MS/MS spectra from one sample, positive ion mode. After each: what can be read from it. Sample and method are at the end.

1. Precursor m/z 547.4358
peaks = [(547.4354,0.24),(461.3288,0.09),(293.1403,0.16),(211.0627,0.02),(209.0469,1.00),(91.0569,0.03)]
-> Formula candidates: C31H63O5S+ 0.27. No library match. Retention time: 0.1 min.

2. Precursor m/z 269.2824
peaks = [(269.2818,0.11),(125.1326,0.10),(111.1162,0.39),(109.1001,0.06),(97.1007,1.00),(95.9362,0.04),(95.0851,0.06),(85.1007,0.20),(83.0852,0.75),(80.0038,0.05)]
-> A weak lead: FOH 18:1, C18H36O, [M+H]+. Retention time: 0.1 min.

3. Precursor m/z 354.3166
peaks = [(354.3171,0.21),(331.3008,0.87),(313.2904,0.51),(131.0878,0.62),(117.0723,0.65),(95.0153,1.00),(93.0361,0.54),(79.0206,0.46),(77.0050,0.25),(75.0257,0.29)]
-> No formula scored well. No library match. Retention time: 0.3 min.

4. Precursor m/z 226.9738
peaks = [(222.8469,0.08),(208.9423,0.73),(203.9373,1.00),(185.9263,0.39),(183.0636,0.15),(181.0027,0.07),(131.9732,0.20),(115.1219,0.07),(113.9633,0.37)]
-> Likely inorganic or metal-containing ion. Retention time: 0.3 min.

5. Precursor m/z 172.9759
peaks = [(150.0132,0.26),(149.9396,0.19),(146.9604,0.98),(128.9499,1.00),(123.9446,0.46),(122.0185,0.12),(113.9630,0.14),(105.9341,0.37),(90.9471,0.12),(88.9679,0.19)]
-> Likely inorganic or metal-containing ion. Retention time: 0.3 min.

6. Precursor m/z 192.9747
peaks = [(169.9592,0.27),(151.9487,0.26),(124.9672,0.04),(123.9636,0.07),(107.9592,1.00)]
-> Likely inorganic or metal-containing ion. Retention time: 0.3 min.

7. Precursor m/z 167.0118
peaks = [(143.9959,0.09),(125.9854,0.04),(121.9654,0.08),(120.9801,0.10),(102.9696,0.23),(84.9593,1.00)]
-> Likely inorganic or metal-containing ion. Retention time: 0.4 min.

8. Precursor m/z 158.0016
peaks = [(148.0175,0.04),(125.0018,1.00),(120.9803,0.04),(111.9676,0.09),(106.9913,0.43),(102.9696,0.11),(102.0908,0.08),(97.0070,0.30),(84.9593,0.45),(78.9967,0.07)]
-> Likely calcium adduct ion: CaC6H4N3+. Retention time: 0.4 min.

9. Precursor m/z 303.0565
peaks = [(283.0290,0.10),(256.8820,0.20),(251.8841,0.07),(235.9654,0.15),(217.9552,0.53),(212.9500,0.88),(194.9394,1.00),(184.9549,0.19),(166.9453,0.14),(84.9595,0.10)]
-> Likely inorganic or metal-containing ion. Retention time: 0.6 min.

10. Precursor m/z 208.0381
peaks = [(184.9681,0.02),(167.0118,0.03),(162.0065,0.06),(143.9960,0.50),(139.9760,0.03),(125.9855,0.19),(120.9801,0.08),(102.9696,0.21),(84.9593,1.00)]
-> Likely calcium adduct ion: CaC7H10N3O2+. Retention time: 0.7 min.

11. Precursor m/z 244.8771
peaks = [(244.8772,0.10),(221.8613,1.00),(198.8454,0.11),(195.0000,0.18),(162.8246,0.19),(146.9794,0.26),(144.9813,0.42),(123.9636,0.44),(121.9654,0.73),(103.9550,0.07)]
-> Likely inorganic or metal-containing ion. Retention time: 0.7 min.

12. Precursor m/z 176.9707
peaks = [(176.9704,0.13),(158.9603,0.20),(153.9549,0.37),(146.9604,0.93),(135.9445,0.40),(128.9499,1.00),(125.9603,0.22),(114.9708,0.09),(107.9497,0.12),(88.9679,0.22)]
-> Likely inorganic or metal-containing ion. Retention time: 0.8 min.

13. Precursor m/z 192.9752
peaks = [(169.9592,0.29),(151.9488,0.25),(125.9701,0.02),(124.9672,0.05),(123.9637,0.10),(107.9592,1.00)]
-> Likely calcium adduct ion: CaC3H4N3O3Na+. Retention time: 0.8 min.

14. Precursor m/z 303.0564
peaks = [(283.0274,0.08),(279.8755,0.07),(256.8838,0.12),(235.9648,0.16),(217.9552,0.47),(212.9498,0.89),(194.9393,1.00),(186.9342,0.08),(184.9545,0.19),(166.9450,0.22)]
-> Likely inorganic or metal-containing ion. Retention time: 1.0 min.

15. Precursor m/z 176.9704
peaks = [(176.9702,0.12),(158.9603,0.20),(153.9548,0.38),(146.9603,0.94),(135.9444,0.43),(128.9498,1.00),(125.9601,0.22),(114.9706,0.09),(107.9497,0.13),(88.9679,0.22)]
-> Likely inorganic or metal-containing ion. Retention time: 1.1 min.

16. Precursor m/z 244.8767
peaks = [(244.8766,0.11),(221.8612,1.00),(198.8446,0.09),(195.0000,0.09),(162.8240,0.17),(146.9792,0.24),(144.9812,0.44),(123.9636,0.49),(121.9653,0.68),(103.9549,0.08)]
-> Likely inorganic or metal-containing ion. Retention time: 1.2 min.

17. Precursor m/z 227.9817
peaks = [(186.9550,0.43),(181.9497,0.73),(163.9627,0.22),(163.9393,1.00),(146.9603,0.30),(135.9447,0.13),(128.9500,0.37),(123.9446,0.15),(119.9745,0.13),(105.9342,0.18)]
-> Likely inorganic or metal-containing ion. Retention time: 1.9 min.

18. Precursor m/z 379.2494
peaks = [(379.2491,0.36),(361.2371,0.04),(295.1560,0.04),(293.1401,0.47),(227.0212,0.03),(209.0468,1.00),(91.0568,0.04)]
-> Formula candidates: C19H39O5S+ 0.84. The first would be C19H38O5S as [M+H]+. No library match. Retention time: 2.1 min.

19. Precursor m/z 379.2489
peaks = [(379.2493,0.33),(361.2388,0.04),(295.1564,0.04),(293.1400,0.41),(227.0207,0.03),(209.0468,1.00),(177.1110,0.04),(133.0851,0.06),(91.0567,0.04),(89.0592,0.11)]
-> Low-mass fragments fit 133.0851 C6H13O3+, 89.0592 C4H9O2+. Formula candidates: C19H39O5S+ 0.88; C22H36ClN2O+ 0.12. The first would be C19H38O5S as [M+H]+. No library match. Retention time: 2.7 min.

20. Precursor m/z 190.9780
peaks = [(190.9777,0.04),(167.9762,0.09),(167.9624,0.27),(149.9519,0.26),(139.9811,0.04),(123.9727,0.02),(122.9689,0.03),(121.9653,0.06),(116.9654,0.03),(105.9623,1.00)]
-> Likely inorganic or metal-containing ion. Retention time: 2.8 min.

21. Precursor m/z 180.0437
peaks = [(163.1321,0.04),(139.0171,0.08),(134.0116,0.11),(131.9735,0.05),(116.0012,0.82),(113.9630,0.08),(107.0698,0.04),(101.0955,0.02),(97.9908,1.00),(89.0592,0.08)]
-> Likely calcium adduct ion: CaC6H10N3O+. Retention time: 2.9 min.

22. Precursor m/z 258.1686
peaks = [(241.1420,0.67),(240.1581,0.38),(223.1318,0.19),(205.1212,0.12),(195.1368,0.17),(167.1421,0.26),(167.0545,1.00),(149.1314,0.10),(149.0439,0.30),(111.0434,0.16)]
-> Precursor loses NH3 to 241.1420, H2O to 240.1581, H2O + NH3 to 223.1318. Best ion formula, uncertain: C13H24NO4+. This spectrum alone may not be enough to confirm it. Retention time: 2.9 min.

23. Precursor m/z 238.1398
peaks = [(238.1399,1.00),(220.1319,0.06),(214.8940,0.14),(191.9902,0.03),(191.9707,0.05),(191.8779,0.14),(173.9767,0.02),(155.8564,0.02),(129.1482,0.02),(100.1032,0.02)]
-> Composition C11H21NNaO3+; not identified further. This ion alone may not settle the call. Retention time: 3.1 min.

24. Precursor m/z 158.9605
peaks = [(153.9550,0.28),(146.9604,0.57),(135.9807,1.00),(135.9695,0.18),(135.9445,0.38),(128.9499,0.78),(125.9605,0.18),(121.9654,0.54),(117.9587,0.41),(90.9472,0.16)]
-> Likely inorganic or metal-containing ion. Retention time: 3.1 min.

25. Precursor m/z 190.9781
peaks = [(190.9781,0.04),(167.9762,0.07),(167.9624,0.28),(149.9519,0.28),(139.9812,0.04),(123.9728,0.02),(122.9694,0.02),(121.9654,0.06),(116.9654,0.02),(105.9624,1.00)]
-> Likely inorganic or metal-containing ion. Retention time: 3.2 min.

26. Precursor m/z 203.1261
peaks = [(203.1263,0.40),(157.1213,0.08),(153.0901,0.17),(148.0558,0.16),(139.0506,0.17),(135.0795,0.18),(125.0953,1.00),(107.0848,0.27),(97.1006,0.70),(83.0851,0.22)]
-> Tentatively COC(=O)CCCCCCCC(=O)O (C10H18O4, [M+H]+). Retention time: 3.5 min.
Chance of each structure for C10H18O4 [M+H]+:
- COC(=O)CCCCCCCC(=O)O: 0.64
- Sebacic acid, O=C(O)CCCCCCCCC(=O)O: 0.09
- other: 0.27

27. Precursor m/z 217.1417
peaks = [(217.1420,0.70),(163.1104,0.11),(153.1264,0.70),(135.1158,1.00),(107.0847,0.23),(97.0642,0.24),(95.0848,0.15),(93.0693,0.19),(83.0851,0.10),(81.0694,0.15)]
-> Precursor loses 3 H2O to 163.1104, CH2O2 + H2O to 153.1264. Likely Undecanedioic acid, O=C(O)CCCCCCCCCC(=O)O (C11H20O4, [M+H]+). Retention time: 3.6 min.
Chance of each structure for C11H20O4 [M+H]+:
- Undecanedioic acid, O=C(O)CCCCCCCCCC(=O)O: 0.83
- other: 0.17

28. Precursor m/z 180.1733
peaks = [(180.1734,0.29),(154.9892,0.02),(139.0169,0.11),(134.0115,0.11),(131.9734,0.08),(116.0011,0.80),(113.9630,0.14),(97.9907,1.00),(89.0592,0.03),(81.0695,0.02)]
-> Composition C12H22N+; not identified further. May be an in-source fragment. Much of the strong signal is not assigned to this ion. Retention time: 3.8 min.

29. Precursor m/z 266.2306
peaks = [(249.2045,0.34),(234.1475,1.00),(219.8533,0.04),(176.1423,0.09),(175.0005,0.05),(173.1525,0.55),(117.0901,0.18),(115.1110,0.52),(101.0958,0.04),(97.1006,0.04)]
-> Precursor loses NH3 to 249.2045. Best ion formula, uncertain: C13H32NO4+. This ion alone may not settle the call. Retention time: 3.9 min.

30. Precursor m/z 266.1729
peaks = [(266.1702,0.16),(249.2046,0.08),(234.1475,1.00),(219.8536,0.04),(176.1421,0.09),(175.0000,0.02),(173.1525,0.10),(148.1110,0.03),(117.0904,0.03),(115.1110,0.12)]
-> Precursor loses CH4O to 234.1475. Ion C15H24NO3+, likely [M+H]+ of C15H23NO3; structure open. Retention time: 3.9 min.
Chance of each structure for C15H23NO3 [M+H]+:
- CCc1cccc(C)c1N(C(=O)CO)C(C)COC: 0.38
- other: 0.62

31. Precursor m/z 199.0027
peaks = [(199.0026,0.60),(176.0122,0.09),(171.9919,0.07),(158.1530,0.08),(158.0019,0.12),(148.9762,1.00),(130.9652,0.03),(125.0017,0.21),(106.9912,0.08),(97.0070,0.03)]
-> Precursor loses C2H2O3 to 125.0017. No formula scored well. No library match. Retention time: 3.9 min.

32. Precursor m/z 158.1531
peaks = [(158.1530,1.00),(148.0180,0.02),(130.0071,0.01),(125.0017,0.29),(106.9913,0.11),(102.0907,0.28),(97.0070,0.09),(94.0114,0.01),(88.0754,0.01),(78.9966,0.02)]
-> Precursor loses C4H8 to 102.0907. Ion C9H20NO+, likely [M+H]+ of C9H19NO; structure open. Retention time: 4.0 min.

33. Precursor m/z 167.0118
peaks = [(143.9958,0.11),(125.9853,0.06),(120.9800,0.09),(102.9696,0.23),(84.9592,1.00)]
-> Likely inorganic or metal-containing ion. Retention time: 4.1 min.

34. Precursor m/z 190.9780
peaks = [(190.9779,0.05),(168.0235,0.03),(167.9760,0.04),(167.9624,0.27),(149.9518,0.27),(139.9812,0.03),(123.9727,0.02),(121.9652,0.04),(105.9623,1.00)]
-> Likely inorganic or metal-containing ion. Retention time: 4.1 min.

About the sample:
Mass spectrometer: Q Exactive
Sample: run type: blank
Dataset: Bacterized roots 3 (missing samples)
Tags: roots, non-targeted metabolomics, roote-microbe-interaction
